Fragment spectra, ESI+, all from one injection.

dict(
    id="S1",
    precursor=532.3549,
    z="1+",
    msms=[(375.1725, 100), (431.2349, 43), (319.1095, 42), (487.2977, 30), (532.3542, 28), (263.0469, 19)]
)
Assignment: Ion formula probably C24H54NO9S+. This scan alone may not settle the call. Some main peaks are unassigned, so the spectrum may be mixed. Observed at 6.2 min.

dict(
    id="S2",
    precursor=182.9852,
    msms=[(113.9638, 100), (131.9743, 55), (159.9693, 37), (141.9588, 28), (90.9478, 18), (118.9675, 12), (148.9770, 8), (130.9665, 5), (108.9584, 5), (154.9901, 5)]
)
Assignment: Likely inorganic or metal-containing ion. Observed at 7.2 min.

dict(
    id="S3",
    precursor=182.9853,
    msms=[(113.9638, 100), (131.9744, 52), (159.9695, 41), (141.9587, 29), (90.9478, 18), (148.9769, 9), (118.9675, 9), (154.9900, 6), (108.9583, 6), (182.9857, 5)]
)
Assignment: Likely inorganic or metal-containing ion. Observed at 7.0 min.

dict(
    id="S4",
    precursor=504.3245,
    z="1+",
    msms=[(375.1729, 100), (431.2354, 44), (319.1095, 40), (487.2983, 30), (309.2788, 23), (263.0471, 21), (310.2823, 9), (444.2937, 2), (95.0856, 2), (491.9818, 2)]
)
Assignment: Tentatively CC(C)(C)c1cc2c(c(C(C)(C)C)c1)OP(=O)(O)Oc1c(cc(C(C)(C)C)cc1C(C)(C)C)C2 (C29H43O4P, [M+NH4]+). Observed at 6.8 min.
Structure candidates for C29H43O4P [M+NH4]+, most likely first: CC(C)(C)c1cc2c(c(C(C)(C)C)c1)OP(=O)(O)Oc1c(cc(C(C)(C)C)cc1C(C)(C)C)C2 62% | something else 38%
Assigned peaks: 263.0471 C13H12O4P+ | 319.1095 C17H20O4P+ | 375.1729 C21H28O4P+ | 431.2354 C25H36O4P+ (loss of C4H11N) | 487.2983 C29H44O4P+ (loss of NH3)

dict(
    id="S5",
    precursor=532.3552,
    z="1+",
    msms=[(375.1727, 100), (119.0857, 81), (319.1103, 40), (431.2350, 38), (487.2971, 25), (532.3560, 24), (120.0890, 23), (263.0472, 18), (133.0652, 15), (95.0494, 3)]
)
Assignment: Ion formula probably C31H48NO6+. The selected precursor is its M+2 isotope peak. Observed at 6.8 min.

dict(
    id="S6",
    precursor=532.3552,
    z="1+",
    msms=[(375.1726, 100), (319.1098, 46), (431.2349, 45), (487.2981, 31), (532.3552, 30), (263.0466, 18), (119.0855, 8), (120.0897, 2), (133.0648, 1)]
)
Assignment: Ion formula probably C31H48NO6+. The selected precursor is its M+2 isotope peak. Observed at 6.6 min.

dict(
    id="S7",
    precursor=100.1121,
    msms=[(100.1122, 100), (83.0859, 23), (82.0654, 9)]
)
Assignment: Ion formula C6H14N+; adduct and structure open. This scan alone may not settle the call. Observed at 6.9 min.
Assigned peaks: 83.0859 C6H11+ (loss of NH3) | 100.1122 precursor

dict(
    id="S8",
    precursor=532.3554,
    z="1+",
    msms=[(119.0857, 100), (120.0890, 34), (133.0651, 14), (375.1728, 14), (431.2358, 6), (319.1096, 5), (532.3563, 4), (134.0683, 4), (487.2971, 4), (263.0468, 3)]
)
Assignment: Ion formula probably C31H48NO6+. The selected precursor is its M+2 isotope peak. Observed at 6.7 min.

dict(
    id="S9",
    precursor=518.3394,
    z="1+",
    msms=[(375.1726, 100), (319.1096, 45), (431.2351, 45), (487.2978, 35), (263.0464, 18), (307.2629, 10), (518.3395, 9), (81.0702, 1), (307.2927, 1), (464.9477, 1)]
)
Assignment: Mass differences fit CH5N to 487.2978. Ranked ion formulas (unconfirmed): C30H49NO4P+ (92% of fragment height). Observed at 6.4 min.

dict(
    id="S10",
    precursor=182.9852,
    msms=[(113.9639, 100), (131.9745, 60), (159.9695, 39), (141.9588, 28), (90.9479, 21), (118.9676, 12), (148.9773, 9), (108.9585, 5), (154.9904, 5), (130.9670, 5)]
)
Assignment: Likely inorganic or metal-containing ion. Observed at 6.9 min.

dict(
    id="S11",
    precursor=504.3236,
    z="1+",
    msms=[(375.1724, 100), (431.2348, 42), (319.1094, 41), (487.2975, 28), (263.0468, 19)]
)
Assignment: Tentatively CC(C)(C)c1cc2c(c(C(C)(C)C)c1)OP(=O)(O)Oc1c(cc(C(C)(C)C)cc1C(C)(C)C)C2 (C29H43O4P, [M+NH4]+). Observed at 6.2 min.
Structure candidates for C29H43O4P [M+NH4]+, most likely first: CC(C)(C)c1cc2c(c(C(C)(C)C)c1)OP(=O)(O)Oc1c(cc(C(C)(C)C)cc1C(C)(C)C)C2 63% | something else 37%
Assigned peaks: 263.0468 C13H12O4P+ | 319.1094 C17H20O4P+ | 375.1724 C21H28O4P+ | 431.2348 C25H36O4P+ (loss of C4H11N) | 487.2975 C29H44O4P+ (loss of NH3)

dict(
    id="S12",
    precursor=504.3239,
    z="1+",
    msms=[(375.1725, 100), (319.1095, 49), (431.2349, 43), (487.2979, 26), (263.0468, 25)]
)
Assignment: Tentatively CC(C)(C)c1cc2c(c(C(C)(C)C)c1)OP(=O)(O)Oc1c(cc(C(C)(C)C)cc1C(C)(C)C)C2 (C29H43O4P, [M+NH4]+). Observed at 6.4 min.
Structure candidates for C29H43O4P [M+NH4]+, most likely first: CC(C)(C)c1cc2c(c(C(C)(C)C)c1)OP(=O)(O)Oc1c(cc(C(C)(C)C)cc1C(C)(C)C)C2 63% | something else 37%
Assigned peaks: 263.0468 C13H12O4P+ | 319.1095 C17H20O4P+ | 375.1725 C21H28O4P+ | 431.2349 C25H36O4P+ (loss of C4H11N) | 487.2979 C29H44O4P+ (loss of NH3)

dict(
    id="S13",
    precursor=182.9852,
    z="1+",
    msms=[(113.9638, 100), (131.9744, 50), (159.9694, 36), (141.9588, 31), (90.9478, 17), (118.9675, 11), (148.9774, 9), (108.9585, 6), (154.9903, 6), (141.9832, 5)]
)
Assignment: Likely inorganic or metal-containing ion. Observed at 7.3 min.

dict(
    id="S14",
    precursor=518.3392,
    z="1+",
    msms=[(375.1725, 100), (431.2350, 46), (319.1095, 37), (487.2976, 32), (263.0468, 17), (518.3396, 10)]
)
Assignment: Mass differences fit CH5N to 487.2976. Ranked ion formulas (unconfirmed): C30H49NO4P+ (100% of fragment height). Observed at 6.1 min.

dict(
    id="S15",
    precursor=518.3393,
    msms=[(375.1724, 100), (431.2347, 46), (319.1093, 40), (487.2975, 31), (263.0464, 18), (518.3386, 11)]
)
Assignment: Mass differences fit CH5N to 487.2975. Ranked ion formulas (unconfirmed): C30H49NO4P+ (100% of fragment height). Observed at 6.3 min.

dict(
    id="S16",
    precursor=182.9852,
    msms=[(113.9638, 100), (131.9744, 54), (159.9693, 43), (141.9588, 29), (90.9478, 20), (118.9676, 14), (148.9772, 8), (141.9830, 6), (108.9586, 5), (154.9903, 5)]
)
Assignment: Likely inorganic or metal-containing ion. Observed at 6.4 min.

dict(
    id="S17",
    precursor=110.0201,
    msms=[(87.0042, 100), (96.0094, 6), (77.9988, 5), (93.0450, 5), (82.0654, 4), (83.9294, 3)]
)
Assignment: Probably not a sample metabolite as such: magnesium adduct ion, MgC2H4N3O+. This scan alone may not settle the call. Observed at 7.0 min.

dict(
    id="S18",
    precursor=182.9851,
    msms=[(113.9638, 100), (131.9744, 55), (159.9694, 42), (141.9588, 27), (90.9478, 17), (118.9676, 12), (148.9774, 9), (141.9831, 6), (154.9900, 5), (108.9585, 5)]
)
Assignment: Likely inorganic or metal-containing ion. Observed at 7.1 min.

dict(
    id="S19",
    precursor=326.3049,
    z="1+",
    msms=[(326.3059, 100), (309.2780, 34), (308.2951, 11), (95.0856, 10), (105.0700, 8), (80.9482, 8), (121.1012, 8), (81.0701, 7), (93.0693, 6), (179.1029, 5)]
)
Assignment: A weak lead: NAE 18:1, C20H39NO2, [M+H]+. Observed at 6.1 min.
Assigned peaks: 81.0701 C6H9+ | 93.0693 C7H9+ | 95.0856 C7H11+ | 105.0700 C8H9+ | 121.1012 C9H13+ | 308.2951 C20H38NO+ (loss of H2O) | 309.2780 C20H37O2+ (loss of NH3) | 326.3059 precursor

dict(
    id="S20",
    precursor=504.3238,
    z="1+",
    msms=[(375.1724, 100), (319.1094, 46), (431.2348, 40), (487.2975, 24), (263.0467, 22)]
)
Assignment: Tentatively CC(C)(C)c1cc2c(c(C(C)(C)C)c1)OP(=O)(O)Oc1c(cc(C(C)(C)C)cc1C(C)(C)C)C2 (C29H43O4P, [M+NH4]+). Observed at 6.3 min.
Structure candidates for C29H43O4P [M+NH4]+, most likely first: CC(C)(C)c1cc2c(c(C(C)(C)C)c1)OP(=O)(O)Oc1c(cc(C(C)(C)C)cc1C(C)(C)C)C2 63% | something else 37%
Assigned peaks: 263.0467 C13H12O4P+ | 319.1094 C17H20O4P+ | 375.1724 C21H28O4P+ | 431.2348 C25H36O4P+ (loss of C4H11N) | 487.2975 C29H44O4P+ (loss of NH3)

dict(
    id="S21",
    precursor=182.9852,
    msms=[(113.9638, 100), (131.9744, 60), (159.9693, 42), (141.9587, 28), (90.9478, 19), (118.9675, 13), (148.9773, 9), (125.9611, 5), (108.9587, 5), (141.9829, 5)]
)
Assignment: Likely inorganic or metal-containing ion. Observed at 6.5 min.

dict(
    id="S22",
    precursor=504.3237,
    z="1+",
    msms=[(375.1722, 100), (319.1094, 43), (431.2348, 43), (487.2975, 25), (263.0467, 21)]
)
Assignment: Tentatively CC(C)(C)c1cc2c(c(C(C)(C)C)c1)OP(=O)(O)Oc1c(cc(C(C)(C)C)cc1C(C)(C)C)C2 (C29H43O4P, [M+NH4]+). Observed at 6.1 min.
Structure candidates for C29H43O4P [M+NH4]+, most likely first: CC(C)(C)c1cc2c(c(C(C)(C)C)c1)OP(=O)(O)Oc1c(cc(C(C)(C)C)cc1C(C)(C)C)C2 63% | something else 37%
Assigned peaks: 263.0467 C13H12O4P+ | 319.1094 C17H20O4P+ | 375.1722 C21H28O4P+ | 431.2348 C25H36O4P+ (loss of C4H11N) | 487.2975 C29H44O4P+ (loss of NH3)

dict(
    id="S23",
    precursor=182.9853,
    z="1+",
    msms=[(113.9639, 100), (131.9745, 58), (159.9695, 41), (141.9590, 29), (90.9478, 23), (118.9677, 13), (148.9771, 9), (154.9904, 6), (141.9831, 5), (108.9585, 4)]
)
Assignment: Likely inorganic or metal-containing ion. Observed at 6.6 min.

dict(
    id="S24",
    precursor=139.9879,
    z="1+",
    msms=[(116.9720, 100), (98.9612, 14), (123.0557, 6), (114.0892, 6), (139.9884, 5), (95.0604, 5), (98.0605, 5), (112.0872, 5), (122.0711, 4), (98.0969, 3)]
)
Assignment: Likely inorganic or metal-containing ion. This scan alone may not settle the call. Observed at 7.1 min.

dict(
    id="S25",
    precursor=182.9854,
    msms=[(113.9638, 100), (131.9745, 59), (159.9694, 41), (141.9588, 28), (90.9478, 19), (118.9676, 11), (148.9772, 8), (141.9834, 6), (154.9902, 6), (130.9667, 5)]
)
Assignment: Likely inorganic or metal-containing ion. Observed at 6.7 min.

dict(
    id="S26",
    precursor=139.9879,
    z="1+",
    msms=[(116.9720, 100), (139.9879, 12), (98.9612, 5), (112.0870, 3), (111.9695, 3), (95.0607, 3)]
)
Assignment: Likely inorganic or metal-containing ion. This scan alone may not settle the call. Observed at 7.4 min.

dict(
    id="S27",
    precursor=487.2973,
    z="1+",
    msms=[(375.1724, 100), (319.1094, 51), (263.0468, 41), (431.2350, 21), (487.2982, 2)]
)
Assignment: Tentatively CC(C)(C)c1cc2c(c(C(C)(C)C)c1)OP(=O)(O)Oc1c(cc(C(C)(C)C)cc1C(C)(C)C)C2 (C29H43O4P, [M+H]+). Class: Organic phosphoric acids and derivatives. Observed at 6.3 min.
Structure candidates for C29H43O4P [M+H]+, most likely first: CC(C)(C)c1cc2c(c(C(C)(C)C)c1)OP(=O)(O)Oc1c(cc(C(C)(C)C)cc1C(C)(C)C)C2 54% | CC(C)(C)c1ccc2c(C(C)(C)C)c1Cc1c(C(C)(C)C)ccc(c1C(C)(C)C)OP(=O)(O)O2 4% | COP1(=O)Oc2c(cc(C(C)(C)C)cc2C(C)(C)C)-c2cc(C(C)(C)C)cc(C(C)(C)C)c2O1 4% | CC(C)(C)c1cc2c(c(C(C)(C)C)c1)Cc1c(cc(C(C)(C)C)cc1C(C)(C)C)OP(=O)(O)O2 4% | something else 34%
Assigned peaks: 263.0468 C13H12O4P+ | 319.1094 C17H20O4P+ | 375.1724 C21H28O4P+ | 431.2350 C25H36O4P+ (loss of C4H8) | 487.2982 precursor

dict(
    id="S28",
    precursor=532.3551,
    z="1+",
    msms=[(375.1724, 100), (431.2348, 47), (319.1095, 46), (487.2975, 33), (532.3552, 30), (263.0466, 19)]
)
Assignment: Mass differences fit C2H7N to 487.2975. Ranked ion formulas (unconfirmed): C31H51NO4P+ (100% of fragment height). Observed at 6.3 min.

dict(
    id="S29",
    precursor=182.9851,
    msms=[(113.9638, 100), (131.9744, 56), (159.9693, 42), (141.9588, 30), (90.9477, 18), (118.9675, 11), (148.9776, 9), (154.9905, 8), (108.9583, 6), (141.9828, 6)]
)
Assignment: Likely inorganic or metal-containing ion. Observed at 6.2 min.

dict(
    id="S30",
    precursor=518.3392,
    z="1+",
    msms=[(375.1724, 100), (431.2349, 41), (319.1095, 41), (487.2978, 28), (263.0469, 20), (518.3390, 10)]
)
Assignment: Mass differences fit CH5N to 487.2978. Ranked ion formulas (unconfirmed): C30H49NO4P+ (100% of fragment height). Observed at 6.2 min.

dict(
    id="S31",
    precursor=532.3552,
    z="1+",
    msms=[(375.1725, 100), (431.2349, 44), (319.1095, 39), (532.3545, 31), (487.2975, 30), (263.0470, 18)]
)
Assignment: Mass differences fit C2H7N to 487.2975. Ranked ion formulas (unconfirmed): C31H51NO4P+ (100% of fragment height). Observed at 6.4 min.

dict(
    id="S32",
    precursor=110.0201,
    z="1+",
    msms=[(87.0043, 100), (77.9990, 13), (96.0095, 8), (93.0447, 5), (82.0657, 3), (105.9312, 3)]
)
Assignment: Probably not a sample metabolite as such: magnesium adduct ion, MgC2H4N3O+. This scan alone may not settle the call. Observed at 7.2 min.

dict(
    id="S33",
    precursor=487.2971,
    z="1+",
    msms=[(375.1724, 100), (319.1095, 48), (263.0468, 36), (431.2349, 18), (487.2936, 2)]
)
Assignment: Tentatively CC(C)(C)c1cc2c(c(C(C)(C)C)c1)OP(=O)(O)Oc1c(cc(C(C)(C)C)cc1C(C)(C)C)C2 (C29H43O4P, [M+H]+). Class: Organic phosphoric acids and derivatives. Observed at 6.1 min.
Structure candidates for C29H43O4P [M+H]+, most likely first: CC(C)(C)c1cc2c(c(C(C)(C)C)c1)OP(=O)(O)Oc1c(cc(C(C)(C)C)cc1C(C)(C)C)C2 54% | CC(C)(C)c1ccc2c(C(C)(C)C)c1Cc1c(C(C)(C)C)ccc(c1C(C)(C)C)OP(=O)(O)O2 4% | COP1(=O)Oc2c(cc(C(C)(C)C)cc2C(C)(C)C)-c2cc(C(C)(C)C)cc(C(C)(C)C)c2O1 4% | CC(C)(C)c1cc2c(c(C(C)(C)C)c1)Cc1c(cc(C(C)(C)C)cc1C(C)(C)C)OP(=O)(O)O2 4% | something else 34%
Assigned peaks: 263.0468 C13H12O4P+ | 319.1095 C17H20O4P+ | 375.1724 C21H28O4P+ | 431.2349 C25H36O4P+ (loss of C4H8) | 487.2936 precursor

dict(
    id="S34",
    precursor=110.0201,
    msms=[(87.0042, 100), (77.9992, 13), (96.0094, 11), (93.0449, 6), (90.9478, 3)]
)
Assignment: Probably not a sample metabolite as such: magnesium adduct ion, MgC2H4N3O+. This scan alone may not settle the call. Observed at 7.1 min.

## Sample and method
Organism: Homo sapiens
MS platform: Q Exactive
Extract: methanol-water (1:1)
Method: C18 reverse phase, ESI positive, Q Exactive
Clinical group: no disease reported
Material: tooth powder
Project: phase2 1000 teeth
Repository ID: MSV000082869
